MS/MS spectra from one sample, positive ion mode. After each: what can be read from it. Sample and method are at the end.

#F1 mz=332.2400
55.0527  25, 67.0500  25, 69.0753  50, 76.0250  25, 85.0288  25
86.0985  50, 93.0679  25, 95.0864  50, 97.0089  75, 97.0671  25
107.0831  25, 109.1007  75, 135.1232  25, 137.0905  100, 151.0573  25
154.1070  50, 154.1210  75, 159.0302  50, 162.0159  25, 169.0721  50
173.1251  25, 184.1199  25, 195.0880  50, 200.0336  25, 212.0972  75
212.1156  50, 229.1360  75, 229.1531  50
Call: By mass alone: 95.0864 C7H11+, 85.0288 C4H5O2+, 55.0527 C4H7+. Observed at 3.8 min.

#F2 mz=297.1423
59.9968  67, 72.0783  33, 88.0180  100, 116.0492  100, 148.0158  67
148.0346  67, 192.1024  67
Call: C12H22N2NaO5+; most likely C12H22N2O5 as [M+Na]+. No structure assigned. This ion alone may not settle the call. (p = 0.82) The spectrum may be mixed. Observed at 3.8 min.
Assigned peaks: 116.0492 = C8H6N+; 192.1024 = C11H14NO2+

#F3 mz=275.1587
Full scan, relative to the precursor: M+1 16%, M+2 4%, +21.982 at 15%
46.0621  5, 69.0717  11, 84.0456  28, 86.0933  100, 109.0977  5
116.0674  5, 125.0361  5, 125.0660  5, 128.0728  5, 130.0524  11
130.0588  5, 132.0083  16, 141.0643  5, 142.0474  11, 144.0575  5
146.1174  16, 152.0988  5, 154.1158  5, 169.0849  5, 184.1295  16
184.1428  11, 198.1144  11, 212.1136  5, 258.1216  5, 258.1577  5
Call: Ion formula probably C12H23N2O5+. Much of the strong signal is not assigned to this ion. Observed at 3.8 min.

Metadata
Organism: Homo sapiens
Acquired on: ABI Sciex 6600 TripleTOF
Study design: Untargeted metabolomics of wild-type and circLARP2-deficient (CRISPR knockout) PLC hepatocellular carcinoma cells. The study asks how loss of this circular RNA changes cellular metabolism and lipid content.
Sample metadata: genotype: wild type; material: Cultured cells; strain: PLC/PRF/5 (PLC) hepatocellular carcinoma cell line; chromatography: HILIC; ACQUITY UPLC BEH Amide (100 x 2.1mm,1.7um)
Dataset: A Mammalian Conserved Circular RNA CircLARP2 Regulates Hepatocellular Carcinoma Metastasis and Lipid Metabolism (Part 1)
